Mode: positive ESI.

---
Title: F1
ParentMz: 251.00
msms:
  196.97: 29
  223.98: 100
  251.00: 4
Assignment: Likely inorganic or metal-containing ion. Retention 22 s.

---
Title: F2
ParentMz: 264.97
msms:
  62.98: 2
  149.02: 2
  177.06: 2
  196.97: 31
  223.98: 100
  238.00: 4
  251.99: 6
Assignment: Likely inorganic or metal-containing ion. Retention 28 s.

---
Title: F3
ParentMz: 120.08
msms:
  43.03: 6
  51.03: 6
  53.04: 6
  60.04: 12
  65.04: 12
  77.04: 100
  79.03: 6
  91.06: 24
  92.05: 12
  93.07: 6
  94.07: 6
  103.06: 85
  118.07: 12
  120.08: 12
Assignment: Tentative composition C5H14NS+. Retention 36 s.

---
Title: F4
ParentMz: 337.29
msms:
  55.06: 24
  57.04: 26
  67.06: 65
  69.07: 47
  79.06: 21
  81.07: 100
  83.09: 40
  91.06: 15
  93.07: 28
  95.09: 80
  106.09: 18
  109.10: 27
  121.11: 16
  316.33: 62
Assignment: Tentative composition C20H37N2O2+. Retention 38 s.

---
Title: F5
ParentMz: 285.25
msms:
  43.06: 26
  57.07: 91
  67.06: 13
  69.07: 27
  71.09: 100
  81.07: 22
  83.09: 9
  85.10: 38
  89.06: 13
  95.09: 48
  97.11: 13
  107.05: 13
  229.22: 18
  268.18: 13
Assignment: Tentative composition C16H33N2O2+. Retention 39 s.

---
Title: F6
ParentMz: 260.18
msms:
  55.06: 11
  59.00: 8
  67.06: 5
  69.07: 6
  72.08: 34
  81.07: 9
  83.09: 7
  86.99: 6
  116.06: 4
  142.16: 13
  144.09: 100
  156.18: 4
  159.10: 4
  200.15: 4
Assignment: Tentative composition C13H26NO4+. This spectrum alone may not be enough to confirm it. Retention 45 s.

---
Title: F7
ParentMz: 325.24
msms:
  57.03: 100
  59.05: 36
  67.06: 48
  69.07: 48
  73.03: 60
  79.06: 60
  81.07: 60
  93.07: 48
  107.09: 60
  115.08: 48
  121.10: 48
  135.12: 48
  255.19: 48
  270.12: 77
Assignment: Tentative composition C19H33O4+. This spectrum alone may not be enough to confirm it. Retention 46 s.

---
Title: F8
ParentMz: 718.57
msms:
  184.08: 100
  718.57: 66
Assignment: Tentative composition C40H81NO7P+. A better scan would help confirm this. Retention 49 s.

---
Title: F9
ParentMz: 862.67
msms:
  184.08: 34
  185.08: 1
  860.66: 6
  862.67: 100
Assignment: Tentative composition C51H93NO7P+. A better scan would help confirm this. Retention 49 s.

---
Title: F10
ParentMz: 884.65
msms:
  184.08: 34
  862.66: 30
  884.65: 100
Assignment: Tentative composition C51H92NNaO7P+. Another ion of the same compound would help confirm this. Retention 49 s.

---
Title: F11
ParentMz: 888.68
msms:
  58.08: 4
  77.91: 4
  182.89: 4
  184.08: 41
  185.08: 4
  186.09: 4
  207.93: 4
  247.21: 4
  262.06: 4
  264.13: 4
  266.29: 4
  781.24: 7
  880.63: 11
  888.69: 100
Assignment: Tentative composition C53H95NO7P+. A better scan would help confirm this. Retention 53 s.

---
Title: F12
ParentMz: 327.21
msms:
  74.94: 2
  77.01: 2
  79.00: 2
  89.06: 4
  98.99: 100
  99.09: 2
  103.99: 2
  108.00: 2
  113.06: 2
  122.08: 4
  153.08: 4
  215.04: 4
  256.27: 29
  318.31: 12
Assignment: Tentative composition C18H31O5+. This spectrum alone may not be enough to confirm it. Retention 67 s.

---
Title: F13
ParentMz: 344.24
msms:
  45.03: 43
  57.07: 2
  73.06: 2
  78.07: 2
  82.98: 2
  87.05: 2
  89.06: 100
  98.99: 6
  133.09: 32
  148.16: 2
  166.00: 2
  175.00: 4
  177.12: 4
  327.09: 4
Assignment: Tentative composition C18H34NO5+. This spectrum alone may not be enough to confirm it. Retention 69 s.

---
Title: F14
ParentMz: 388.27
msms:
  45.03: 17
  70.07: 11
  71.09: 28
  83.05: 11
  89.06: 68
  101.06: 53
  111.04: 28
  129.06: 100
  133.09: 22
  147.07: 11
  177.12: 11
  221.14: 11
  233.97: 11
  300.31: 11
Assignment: Tentative composition C20H38NO6+. Retention 70 s.

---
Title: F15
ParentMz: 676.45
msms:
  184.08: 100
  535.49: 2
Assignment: The ion is C35H67NO9P+. Retention 103 s.

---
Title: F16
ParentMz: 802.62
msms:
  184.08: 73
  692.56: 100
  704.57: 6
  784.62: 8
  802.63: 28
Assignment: A weak lead: PC 37:1, C45H88NO8P, [M+H]+. A better scan would help confirm this. Retention 107 s.

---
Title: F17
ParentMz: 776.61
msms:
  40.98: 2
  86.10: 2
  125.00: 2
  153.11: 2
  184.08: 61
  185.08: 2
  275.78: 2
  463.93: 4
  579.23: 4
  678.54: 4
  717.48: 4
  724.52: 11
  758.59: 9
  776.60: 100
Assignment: Tentative composition C43H87NO8P+. Retention 108 s.

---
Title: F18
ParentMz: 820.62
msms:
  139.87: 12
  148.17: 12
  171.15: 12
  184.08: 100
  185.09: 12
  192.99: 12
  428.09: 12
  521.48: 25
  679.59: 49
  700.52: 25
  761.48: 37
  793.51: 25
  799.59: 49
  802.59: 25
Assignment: Tentative composition C48H87NO7P+. A better scan would help confirm this. Retention 113 s.

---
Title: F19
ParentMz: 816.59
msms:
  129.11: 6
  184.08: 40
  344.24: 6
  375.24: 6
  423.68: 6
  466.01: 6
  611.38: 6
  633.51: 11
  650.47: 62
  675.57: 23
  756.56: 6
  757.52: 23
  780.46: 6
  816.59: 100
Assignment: A weak lead: PC 36:4;O, C44H80NO9P, [M+NH4]+. The selected precursor is its M+1 isotope peak. Retention 124 s.

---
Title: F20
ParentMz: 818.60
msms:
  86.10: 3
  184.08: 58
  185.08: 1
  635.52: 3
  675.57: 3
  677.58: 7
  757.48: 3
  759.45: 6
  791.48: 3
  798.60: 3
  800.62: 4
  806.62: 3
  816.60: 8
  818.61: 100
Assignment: Tentative composition C48H85NO7P+. A better scan would help confirm this. Retention 124 s.

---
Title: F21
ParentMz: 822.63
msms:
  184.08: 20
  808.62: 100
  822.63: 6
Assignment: A weak lead: PC O-38:2, C46H90NO7P, [M+Na]+. Another ion of the same compound would help confirm this. Retention 125 s.

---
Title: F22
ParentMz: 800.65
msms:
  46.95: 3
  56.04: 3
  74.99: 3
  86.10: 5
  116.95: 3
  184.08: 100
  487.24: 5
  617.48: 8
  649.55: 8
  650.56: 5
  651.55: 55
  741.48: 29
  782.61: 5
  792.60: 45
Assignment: Probably PC O-38:2, C46H90NO7P, as [M+H]+. Retention 126 s.

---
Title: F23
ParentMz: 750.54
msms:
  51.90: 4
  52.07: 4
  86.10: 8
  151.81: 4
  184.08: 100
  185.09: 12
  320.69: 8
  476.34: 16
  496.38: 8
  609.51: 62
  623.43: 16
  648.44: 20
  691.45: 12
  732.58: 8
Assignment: Ion C43H77NO7P+, likely [M+H-H2O]+ of C43H78NO8P; structure open. Retention 128 s.

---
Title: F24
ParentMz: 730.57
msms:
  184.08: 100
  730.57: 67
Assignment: Tentative composition C41H81NO7P+. Another ion of the same compound would help confirm this. Retention 130 s.

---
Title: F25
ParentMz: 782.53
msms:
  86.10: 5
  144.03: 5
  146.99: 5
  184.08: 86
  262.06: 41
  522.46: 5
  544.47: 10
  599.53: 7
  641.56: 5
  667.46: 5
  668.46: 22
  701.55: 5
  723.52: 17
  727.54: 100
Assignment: Tentative composition C43H77NO9P+. A better scan would help confirm this. Retention 133 s.

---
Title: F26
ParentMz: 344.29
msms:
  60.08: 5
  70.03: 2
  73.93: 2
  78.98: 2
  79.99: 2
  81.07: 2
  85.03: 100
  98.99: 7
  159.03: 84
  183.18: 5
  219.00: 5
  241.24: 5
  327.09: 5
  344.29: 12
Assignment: Tentative composition C23H38NO+. This spectrum alone may not be enough to confirm it. Retention 157 s.

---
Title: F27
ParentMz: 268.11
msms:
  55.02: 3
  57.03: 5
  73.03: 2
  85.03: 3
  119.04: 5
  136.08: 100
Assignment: Tentative composition C9H14N7O3+. Retention 161 s.

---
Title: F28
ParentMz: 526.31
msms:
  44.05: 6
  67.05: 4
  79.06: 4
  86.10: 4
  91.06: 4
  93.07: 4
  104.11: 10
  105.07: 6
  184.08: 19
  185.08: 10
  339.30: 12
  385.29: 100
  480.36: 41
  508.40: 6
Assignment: Tentative composition C24H49NO9P+. A better scan would help confirm this. Retention 163 s.

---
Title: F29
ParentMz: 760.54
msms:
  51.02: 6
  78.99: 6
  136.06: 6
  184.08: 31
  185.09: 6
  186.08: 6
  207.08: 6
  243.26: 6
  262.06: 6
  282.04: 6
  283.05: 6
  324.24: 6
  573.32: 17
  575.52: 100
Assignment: Tentative composition C41H79NO9P+. A better scan would help confirm this. Retention 175 s.

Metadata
Sample origin: Homo sapiens
Mass spectrometer: ABI Sciex 6600 TripleTOF
Study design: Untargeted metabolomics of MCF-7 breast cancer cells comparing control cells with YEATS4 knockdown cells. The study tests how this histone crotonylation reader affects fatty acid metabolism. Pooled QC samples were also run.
Genotype: YEATS8 knockdown
Material: breast cancer cells
Strain: MCF-7
This injection: chromatography: Reversed phase; ACQUITY UPLC BEH Amide (100 x 2.1mm,1.7um); sample source: MCF-7 cell
Dataset: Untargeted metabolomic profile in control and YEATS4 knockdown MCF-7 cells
